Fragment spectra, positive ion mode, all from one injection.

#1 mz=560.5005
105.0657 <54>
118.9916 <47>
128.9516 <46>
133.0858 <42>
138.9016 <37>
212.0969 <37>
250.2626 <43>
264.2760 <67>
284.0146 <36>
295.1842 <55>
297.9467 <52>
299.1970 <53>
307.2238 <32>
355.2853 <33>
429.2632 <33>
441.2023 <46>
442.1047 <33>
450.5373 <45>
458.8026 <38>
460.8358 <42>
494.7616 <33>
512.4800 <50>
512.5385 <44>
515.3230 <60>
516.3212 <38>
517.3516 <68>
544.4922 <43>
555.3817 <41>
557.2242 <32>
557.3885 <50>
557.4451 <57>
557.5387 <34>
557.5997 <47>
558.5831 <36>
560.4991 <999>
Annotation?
Ion formula C34H67NNaO3+; adduct and structure open. Another ion of the same compound would help confirm this. RT 12.6 min.

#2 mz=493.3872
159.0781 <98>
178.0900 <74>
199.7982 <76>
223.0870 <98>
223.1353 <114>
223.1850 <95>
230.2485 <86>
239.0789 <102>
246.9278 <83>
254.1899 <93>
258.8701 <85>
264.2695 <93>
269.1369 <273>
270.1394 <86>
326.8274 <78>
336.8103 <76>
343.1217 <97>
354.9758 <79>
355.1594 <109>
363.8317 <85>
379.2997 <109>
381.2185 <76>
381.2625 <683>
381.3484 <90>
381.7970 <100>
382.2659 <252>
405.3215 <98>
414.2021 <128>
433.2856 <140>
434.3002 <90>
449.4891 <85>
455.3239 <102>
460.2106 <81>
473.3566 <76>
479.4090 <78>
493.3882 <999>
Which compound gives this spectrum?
Ion formula probably C28H54NaO5+. A better scan would help confirm this. RT 11.3 min.

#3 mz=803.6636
95.0959 <41>
117.0891 <39>
139.1044 <37>
140.9523 <33>
142.0982 <51>
144.1134 <104>
146.9816 <39>
184.0741 <999> C5H15NO4P+
185.0762 <150>
216.9214 <38>
229.1484 <34>
248.0562 <36>
248.2817 <33>
250.2558 <43>
264.2660 <39>
265.9438 <46>
333.8646 <34>
403.7373 <35>
412.7945 <41>
415.8656 <35>
464.8696 <35>
465.3326 <35>
504.3905 <51>
589.3105 <39>
589.5374 <39>
632.4059 <35>
659.2289 <41>
659.9334 <35>
660.6016 <57>
661.5977 <41>
674.6035 <35>
734.5035 <35>
748.4738 <35>
770.4629 <35>
791.0638 <40>
803.6672 <69> precursor
Identity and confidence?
Ion formula probably C45H92N2O7P+. (p = 0.78). RT 13.2 min.

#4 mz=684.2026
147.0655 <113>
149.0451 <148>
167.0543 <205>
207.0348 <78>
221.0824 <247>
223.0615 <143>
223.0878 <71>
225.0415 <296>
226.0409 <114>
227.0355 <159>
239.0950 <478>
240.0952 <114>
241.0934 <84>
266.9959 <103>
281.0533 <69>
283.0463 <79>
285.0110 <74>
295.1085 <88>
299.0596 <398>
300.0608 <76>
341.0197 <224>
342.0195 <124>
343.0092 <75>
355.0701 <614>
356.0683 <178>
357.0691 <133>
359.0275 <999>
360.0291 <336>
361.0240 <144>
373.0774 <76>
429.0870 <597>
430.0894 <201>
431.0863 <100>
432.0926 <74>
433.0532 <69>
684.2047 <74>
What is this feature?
Likely siloxane background ion. (p = 0.95). RT 11.2 min.

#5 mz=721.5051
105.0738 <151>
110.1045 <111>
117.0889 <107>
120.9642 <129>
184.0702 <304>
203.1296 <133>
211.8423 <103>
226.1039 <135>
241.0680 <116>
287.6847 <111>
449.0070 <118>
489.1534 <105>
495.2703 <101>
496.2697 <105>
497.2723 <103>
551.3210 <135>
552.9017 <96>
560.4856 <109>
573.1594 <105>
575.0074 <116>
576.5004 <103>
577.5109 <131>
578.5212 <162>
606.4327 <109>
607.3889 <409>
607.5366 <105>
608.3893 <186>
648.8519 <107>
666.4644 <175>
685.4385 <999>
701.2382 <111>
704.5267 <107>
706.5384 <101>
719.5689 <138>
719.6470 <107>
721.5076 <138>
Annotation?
Ion formula probably C44H70N2O4P+. Another ion of the same compound would help confirm this. Much of the strong signal is not assigned to this ion. RT 12.8 min.

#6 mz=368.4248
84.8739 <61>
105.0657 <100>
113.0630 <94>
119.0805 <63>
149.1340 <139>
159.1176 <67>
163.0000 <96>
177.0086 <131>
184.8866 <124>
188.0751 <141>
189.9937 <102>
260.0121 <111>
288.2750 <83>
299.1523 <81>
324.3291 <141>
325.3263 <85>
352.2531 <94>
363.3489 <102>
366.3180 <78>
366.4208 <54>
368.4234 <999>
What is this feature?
Ion formula probably C25H54N+. A better scan would help confirm this. Much of the strong signal is not assigned to this ion. RT 12.3 min.

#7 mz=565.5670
95.0553 <85>
98.8583 <93>
111.1208 <87>
152.1034 <77>
199.0821 <91>
203.1613 <77>
227.9795 <104>
252.2626 <87>
252.8665 <82>
255.2269 <81>
264.2653 <303>
265.2689 <191>
280.2291 <99> C17H30NO2+
281.2905 <171>
282.0323 <77>
282.2786 <999> C18H36NO+
283.2818 <277>
286.2509 <79> C20H32N+
294.1647 <115>
299.3073 <288> C18H39N2O+
300.1854 <97>
300.2784 <116>
300.3046 <134>
309.3282 <165> C20H41N2+
310.3109 <946> C20H40NO+
311.3145 <260>
312.3167 <78>
327.3364 <172> C20H43N2O+
327.3698 <84>
328.3369 <207>
336.4049 <77>
371.2127 <77>
532.5279 <91>
562.3256 <107>
562.5255 <112>
565.5673 <110> precursor
Best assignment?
Ion formula probably C36H73N2O2+. (p = 0.57). RT 10.8 min.
Possible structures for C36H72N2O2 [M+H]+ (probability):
  N-[2-(hexadecanoylamino)ethyl]octadecanamide, CCCCCCCCCCCCCCCCCC(=O)NCCNC(=O)CCCCCCCCCCCCCCC 0.29
  N-[4-(hexadecanoylamino)butyl]hexadecanamide, CCCCCCCCCCCCCCCC(=O)NCCCCNC(=O)CCCCCCCCCCCCCCC 0.05
  something else 0.66

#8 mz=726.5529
164.0112 <638>
200.1128 <342>
211.0925 <437>
228.0856 <338> C10H14NO5+
237.0771 <813> C12H13O5+
244.1329 <612> C15H18NO2+
246.1509 <350> C15H20NO2+
281.1049 <391>
290.1425 <311>
294.1288 <334>
312.2142 <384>
318.1403 <338>
336.1432 <623> C17H22NO6+
358.2245 <612> C18H32NO6+
392.2024 <441>
452.3358 <608> C26H46NO5+
453.3376 <403>
504.2434 <323>
512.3559 <456> C28H50NO7+
542.4837 <315>
554.4012 <623> C31H56NO7+ (C10H20O2 lost)
555.4130 <437>
563.5095 <433>
585.4755 <578> C34H65O7+ (C7H11NO2 lost)
589.5203 <559> C38H69O4+ (C3H7NO5 lost)
603.4077 <395>
605.5445 <327>
618.3962 <999>
624.3845 <365>
627.5350 <346>
666.5270 <912> C39H72NO7+ (C2H4O2 lost)
667.5178 <513> C39H71O8+ (C2H5NO lost)
679.4485 <376>
683.4586 <315>
685.4359 <467>
723.5632 <380>
Which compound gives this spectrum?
Ion formula probably C41H76NO9+. (p = 0.66). RT 10.9 min.

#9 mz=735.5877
80.9484 <150>
90.9795 <186>
120.9666 <279>
164.0081 <186>
184.0746 <150> C12H10NO+
192.0986 <142>
234.1493 <168> C14H20NO2+
279.1337 <155> C14H19N2O4+
289.1942 <142> C22H25+
294.1302 <142>
335.2679 <157> C20H35N2O2+
358.2369 <150> C22H32NO3+
388.2591 <129>
390.2593 <160>
391.2590 <999> C22H35N2O4+
392.2639 <364>
409.2690 <377> C22H37N2O5+
409.3363 <155>
410.2720 <310>
479.0334 <152>
511.4641 <157> C34H59N2O+
521.4000 <441>
522.3946 <300>
522.4587 <129>
523.4000 <168> C31H55O6+
539.4072 <139> C30H55N2O6+ (C13H24O lost)
539.4672 <163> C33H63O5+ (C10H16N2O2 lost)
577.4447 <132> C35H61O6+ (C8H18N2O lost)
578.5361 <155>
652.5494 <145> C39H74NO6+ (C4H5NO lost)
653.5399 <168> C39H73O7+ (C4H6N2 lost)
688.9023 <134>
695.4797 <155>
699.4694 <137>
708.4532 <157>
735.5844 <235> precursor
Which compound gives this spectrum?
Ion formula probably C43H79N2O7+. (p = 0.50). RT 12.4 min.

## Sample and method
Species named by the depositors: Homo sapiens
MS platform: maXis
Preparation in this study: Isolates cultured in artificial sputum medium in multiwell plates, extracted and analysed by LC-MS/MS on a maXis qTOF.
Material: culture
Medium: artificial sputum medium
Data set: CF Strains ASM Media
